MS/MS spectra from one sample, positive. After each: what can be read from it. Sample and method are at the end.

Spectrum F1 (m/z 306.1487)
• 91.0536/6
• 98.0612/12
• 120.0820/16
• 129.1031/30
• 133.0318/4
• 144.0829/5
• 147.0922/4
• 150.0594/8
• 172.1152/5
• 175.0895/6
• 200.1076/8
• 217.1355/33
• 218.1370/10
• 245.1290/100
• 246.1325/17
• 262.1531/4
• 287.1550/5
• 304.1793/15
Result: Ion formula probably C12H24N3O4S+. This scan alone may not settle the call. Some main peaks are unassigned, so the spectrum may be mixed. Eluted at 121 s.

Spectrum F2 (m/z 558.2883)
• 86.0609/22 (C4H8NO+)
• 143.0819/22 (C6H11N2O2+)
• 171.0782/45 (C10H9N3+•)
• 183.1166/27 (C14H15+)
• 188.0723/34
• 201.1288/17
• 205.1039/23
• 207.1154/16
• 215.1420/22
• 247.1119/100 (C18H15O+)
• 299.1239/18
• 304.1341/23
• 317.1880/20 (C21H23N3+•)
• 326.1084/19 (C12H16N5O6+)
• 373.1094/19 (C12H17N6O8+)
• 417.1814/36
• 430.2289/30 (C18H32N5O7+)
• 431.2308/18 (C22H31N4O5+)
Result: Likely formula C23H39N7O9 ([M+H]+, ion C23H40N7O9+). Class: Carboxylic acids and derivatives. This scan alone may not settle the call. Estimated probability 0.91. Eluted at 122 s.

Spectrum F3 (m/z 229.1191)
• 84.0443/62 (C4H6NO+)
• 84.9622/6
• 86.0968/100 (C5H12N+)
• 100.0770/6
• 113.0340/6 (C4H5N2O2+)
• 113.1095/4
• 116.0715/98 (C5H10NO2+)
• 117.0738/6
• 128.9501/5
• 129.0732/4
• 138.0954/9
• 145.9301/6
• 159.9698/5
• 167.0749/4
• 169.0767/11
• 183.1117/8 (C9H15N2O2+)
• 201.9926/5
• 227.1439/4
Result: Likely formula C10H16N2O4 ([M+H]+, ion C10H17N2O4+). Class: Carboxylic acids and derivatives. Estimated probability 0.74. Eluted at 124 s.

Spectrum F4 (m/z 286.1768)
• 83.0617/11
• 84.0850/12
• 86.0963/17 (C5H12N+)
• 95.0616/11
• 106.9446/14
• 116.0702/22 (C5H10NO2+)
• 127.0875/100 (C6H11N2O+)
• 130.0640/29
• 143.1186/31 (C7H15N2O+)
• 174.0922/13 (C11H12NO+)
• 180.0777/12 (C10H12O3+•)
• 204.0396/11
• 229.1558/45 (C11H21N2O3+)
• 236.1252/23
• 246.0348/12
• 253.1322/14 (C13H19NO4+•)
• 265.0826/14
• 269.1688/12
Result: Likely formula C13H23N3O4 ([M+H]+, ion C13H24N3O4+). This scan alone may not settle the call. Estimated probability 0.88. Eluted at 124 s.
Structure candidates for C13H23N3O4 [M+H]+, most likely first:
- Gly-Pro-Ile, CCC(C)C(NC(=O)C1CCCN1C(=O)CN)C(=O)O 0.11
- Gly-Pro-Leu, CC(C)CC(NC(=O)C1CCCN1C(=O)CN)C(=O)O 0.06
- not listed 0.83

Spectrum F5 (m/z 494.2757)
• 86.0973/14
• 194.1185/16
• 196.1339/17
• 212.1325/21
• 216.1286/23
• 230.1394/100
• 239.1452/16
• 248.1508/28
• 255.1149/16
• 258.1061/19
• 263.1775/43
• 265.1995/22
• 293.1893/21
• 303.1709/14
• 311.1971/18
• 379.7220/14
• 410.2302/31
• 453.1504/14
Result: Small ions: 86.0973 C5H12N+. No formula scored well. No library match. Eluted at 124 s.

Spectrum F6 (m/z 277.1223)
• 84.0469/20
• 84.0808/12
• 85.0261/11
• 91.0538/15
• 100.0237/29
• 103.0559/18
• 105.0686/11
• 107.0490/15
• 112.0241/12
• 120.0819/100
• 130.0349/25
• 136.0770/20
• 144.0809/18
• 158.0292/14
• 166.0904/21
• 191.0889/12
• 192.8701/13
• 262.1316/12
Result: Small ions: 144.0809 C10H10N+, 91.0538 C7H7+, 84.0808 C5H10N+. No formula scored well. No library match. Eluted at 124 s.

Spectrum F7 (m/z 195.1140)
• 79.0552/4
• 79.9541/4
• 80.0549/3
• 84.0830/7
• 91.0536/4
• 98.0601/100 (C5H8NO+)
• 99.0639/3
• 107.0503/12
• 110.0685/3
• 120.0815/9 (C8H10N+)
• 126.0238/3
• 126.1051/3
• 135.0442/41 (C8H7O2+)
• 139.0942/3
• 152.1663/3
• 158.9040/3
• 164.1193/3
• 195.1141/37 (precursor)
Result: The ion is C10H15N2O2+. This scan alone may not settle the call. Estimated probability 0.93. Eluted at 129 s.

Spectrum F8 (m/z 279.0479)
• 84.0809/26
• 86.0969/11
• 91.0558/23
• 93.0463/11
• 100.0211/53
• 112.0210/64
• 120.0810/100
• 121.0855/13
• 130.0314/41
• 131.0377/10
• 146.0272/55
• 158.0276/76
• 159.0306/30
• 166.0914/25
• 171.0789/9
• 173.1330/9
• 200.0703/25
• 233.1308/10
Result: No formula scored well. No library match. Eluted at 129 s.

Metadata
Sample origin: Prevotella veroralis
Instrument: maXis
Material: bacterial culture
Time: 72 h anaerobic incubation
Method: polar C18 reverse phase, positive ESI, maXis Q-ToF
Extract: methanol
Medium: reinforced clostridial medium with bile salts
Strain: Prevotella veroralis F0319
Project: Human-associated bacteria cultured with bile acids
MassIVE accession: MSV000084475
